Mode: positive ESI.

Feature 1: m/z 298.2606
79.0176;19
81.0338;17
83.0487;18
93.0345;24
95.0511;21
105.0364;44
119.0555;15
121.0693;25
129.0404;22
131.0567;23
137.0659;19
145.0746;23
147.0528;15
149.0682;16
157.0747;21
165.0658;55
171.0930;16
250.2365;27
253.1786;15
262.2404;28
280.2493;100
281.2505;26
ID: Neutral losses: H2O to 280.2493. Low-mass fragments fit 83.0487 C5H7O+, 81.0338 C5H5O+, 79.0176 C5H3O+. Observed at 4.7 min.

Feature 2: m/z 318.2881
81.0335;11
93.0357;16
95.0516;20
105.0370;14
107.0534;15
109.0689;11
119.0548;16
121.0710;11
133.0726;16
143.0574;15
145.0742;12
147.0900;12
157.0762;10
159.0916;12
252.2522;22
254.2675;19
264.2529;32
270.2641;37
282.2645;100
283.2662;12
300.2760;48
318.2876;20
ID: Neutral losses: H2O to 300.2760. Low-mass fragments fit 81.0335 C5H5O+. Observed at 4.7 min.

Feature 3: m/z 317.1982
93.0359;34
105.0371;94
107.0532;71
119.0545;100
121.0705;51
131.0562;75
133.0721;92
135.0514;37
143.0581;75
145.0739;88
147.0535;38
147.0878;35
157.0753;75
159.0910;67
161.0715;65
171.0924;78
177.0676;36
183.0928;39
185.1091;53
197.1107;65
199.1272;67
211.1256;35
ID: Unknown. Observed at 4.9 min.

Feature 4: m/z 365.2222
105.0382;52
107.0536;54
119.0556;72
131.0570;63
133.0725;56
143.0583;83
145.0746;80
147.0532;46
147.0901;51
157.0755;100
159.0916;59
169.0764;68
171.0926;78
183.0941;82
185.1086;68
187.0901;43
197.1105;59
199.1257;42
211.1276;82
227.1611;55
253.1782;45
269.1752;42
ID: Low-mass fragments fit 169.0764 C11H9N2+, 159.0916 C10H11N2+, 157.0755 C10H9N2+. Commonly read as 159.0916 (tryptophan immonium), though other structures fit. Observed at 4.9 min.

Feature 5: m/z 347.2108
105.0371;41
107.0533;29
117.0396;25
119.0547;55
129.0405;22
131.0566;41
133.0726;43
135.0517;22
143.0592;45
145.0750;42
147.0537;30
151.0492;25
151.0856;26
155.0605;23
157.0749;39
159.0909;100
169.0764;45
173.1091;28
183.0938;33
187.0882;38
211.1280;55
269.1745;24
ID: Low-mass fragments fit 169.0764 C11H9N2+. Observed at 4.8 min.

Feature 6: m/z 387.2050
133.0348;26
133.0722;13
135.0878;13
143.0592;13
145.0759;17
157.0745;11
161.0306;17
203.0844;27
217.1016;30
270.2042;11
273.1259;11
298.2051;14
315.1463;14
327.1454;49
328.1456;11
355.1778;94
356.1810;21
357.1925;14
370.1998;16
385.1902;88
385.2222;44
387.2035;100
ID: Neutral losses: CH4O to 355.1778. Low-mass fragments fit 145.0759 C9H9N2+. Observed at 4.9 min.

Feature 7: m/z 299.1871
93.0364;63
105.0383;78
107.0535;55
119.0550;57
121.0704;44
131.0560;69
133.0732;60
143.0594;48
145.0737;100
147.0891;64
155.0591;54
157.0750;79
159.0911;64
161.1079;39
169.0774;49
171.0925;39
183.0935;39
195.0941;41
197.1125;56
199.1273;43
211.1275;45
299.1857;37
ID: Low-mass fragments fit 159.0911 C10H11N2+. Commonly read as 159.0911 (tryptophan immonium), though other structures fit. Observed at 4.6 min.

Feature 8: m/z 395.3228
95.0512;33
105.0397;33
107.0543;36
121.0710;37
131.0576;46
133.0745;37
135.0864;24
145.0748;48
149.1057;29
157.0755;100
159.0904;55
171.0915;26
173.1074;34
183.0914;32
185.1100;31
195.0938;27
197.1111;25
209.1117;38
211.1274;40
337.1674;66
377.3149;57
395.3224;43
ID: Low-mass fragments fit 173.1074 C11H13N2+, 171.0915 C11H11N2+, 157.0755 C10H9N2+. Observed at 4.5 min.

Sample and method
Source: Sarcophyton glaucum
Acquired on: maXis
Setting: Peleliu
Extract: dichloromethane-methanol (1:1)
Strain: S. glaucum clade F
Material: soft coral crude extract
Latitude and longitude as deposited: 6.98 N, 134.22 E
Method: C18 reverse phase, ESI positive, maXis
Title: Sarcophyton coral samples from Palau
Repository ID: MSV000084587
